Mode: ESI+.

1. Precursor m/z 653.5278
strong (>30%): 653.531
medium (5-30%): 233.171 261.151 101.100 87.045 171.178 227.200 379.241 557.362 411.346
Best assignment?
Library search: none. No confident formula. Fragments with one fitting formula: 87.045 C4H7O2+. Eluted at 549 s.

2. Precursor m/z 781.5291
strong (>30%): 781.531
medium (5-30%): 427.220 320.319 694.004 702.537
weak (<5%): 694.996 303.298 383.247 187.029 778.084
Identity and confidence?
Best ion formula, uncertain: C38H78NaO14+. Another ion of the same compound would help confirm this. Eluted at 396 s.

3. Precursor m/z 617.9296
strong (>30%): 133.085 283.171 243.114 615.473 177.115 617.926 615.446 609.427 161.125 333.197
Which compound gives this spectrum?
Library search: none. No confident formula. Eluted at 496 s.

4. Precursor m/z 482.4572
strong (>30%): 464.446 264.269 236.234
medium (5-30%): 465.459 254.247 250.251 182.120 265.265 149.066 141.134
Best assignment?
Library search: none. No confident formula. Losses from the precursor: H2O to 464.446. Eluted at 532 s.

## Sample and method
Organism or sample type: Homo sapiens
Mass spectrometer: maXis
Preparation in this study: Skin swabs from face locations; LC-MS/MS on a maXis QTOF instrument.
Time: day 14, 0 hours after use
Treatment: Colgate facial cleanser
Material: facial skin swab
Dataset: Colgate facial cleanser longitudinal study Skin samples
